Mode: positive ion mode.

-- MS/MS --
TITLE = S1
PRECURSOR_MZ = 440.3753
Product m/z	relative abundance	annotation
86.0970	0.20	C5H12N+
87.0989	0.03
132.1032	1.00	C6H14NO2+
133.1065	0.12
231.0952	0.03
261.0937	0.03
294.1599	0.05
ID: Best ion formula, uncertain: C26H50NO4+. tR 0.7 min.

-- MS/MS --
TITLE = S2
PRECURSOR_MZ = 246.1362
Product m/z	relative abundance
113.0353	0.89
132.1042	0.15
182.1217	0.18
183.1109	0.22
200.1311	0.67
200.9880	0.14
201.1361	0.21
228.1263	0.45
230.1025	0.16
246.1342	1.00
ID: Best ion formula, uncertain: C11H20NO5+. A better scan would help confirm this. tR 0.7 min.

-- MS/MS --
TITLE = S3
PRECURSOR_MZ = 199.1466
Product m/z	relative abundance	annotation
125.0746	0.04
137.0457	0.04
151.1236	0.04
152.1326	0.18
153.1385	0.11	C9H17N2+ (loss of CH2O2)
155.9790	0.04
163.0611	0.04
181.1366	1.00	C10H17N2O+ (loss of H2O)
182.1376	0.05
199.1457	0.72	precursor
ID: Best ion formula, uncertain: C10H19N2O2+. tR 0.7 min.

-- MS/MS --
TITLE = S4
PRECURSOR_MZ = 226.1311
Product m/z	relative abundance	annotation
85.0280	0.18	C4H5O2+
86.0976	0.11
127.0427	0.18
132.1041	0.13
145.0543	0.55
163.0606	1.00	C6H11O5+ (loss of C2H9NO)
180.0917	0.20
209.1338	0.10
211.1460	0.11
226.1308	0.49	precursor
ID: Tentatively Eleutheroside C, CCOC1OC(CO)C(O)C(O)C1O or a related isomer (C8H16O6, [M+NH4]+). Class: Organooxygen compounds. A better scan would help confirm this. tR 0.6 min.
Structure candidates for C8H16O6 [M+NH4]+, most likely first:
- Eleutheroside C, CCOC1OC(CO)C(O)C(O)C1O, p=0.61
- Ethyl alpha-fructofuranoside, CCOC1(CO)OC(CO)C(O)C1O, p=0.06
- other, p=0.33

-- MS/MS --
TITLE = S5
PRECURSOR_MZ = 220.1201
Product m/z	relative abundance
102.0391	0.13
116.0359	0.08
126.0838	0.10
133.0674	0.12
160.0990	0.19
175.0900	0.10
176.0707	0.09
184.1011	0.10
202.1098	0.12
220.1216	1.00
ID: Best ion formula, uncertain: C9H18NO5+. A better scan would help confirm this. tR 0.7 min.

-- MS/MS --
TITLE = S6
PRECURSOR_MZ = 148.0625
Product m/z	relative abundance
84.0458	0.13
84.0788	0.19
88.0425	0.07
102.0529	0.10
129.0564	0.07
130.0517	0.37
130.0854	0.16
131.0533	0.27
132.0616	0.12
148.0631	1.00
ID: Ion formula C5H10NO4+; adduct and structure open. A better scan would help confirm this. tR 0.8 min.

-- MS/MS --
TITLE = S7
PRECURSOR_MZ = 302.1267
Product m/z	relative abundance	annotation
120.0822	0.31	C8H10N+
126.0912	0.06	C7H12NO+
137.0486	1.00
138.0495	0.10
153.0421	0.05	C5H5N4O2+
166.0894	0.27
167.0883	0.10
182.0817	0.05	C9H12NO3+
283.2635	0.09
285.2816	0.06
ID: Best ion formula, uncertain: C14H16N5O3+. A better scan would help confirm this. tR 0.5 min.

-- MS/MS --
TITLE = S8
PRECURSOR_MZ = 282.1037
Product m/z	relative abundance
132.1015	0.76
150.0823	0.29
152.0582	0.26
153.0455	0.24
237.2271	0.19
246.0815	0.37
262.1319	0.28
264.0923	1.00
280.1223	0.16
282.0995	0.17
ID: Precursor loses H2O to 264.0923, 2 H2O to 246.0815. No confident formula. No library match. tR 0.6 min.

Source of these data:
Source: Mus musculus
Mass spectrometer: maXis
Preparation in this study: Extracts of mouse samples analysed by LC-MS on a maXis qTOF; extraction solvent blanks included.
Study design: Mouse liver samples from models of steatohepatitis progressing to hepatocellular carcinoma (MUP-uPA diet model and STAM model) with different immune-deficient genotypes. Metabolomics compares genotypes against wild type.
Model: MUP-uPA
Genotype: Cd8a knockout
Project: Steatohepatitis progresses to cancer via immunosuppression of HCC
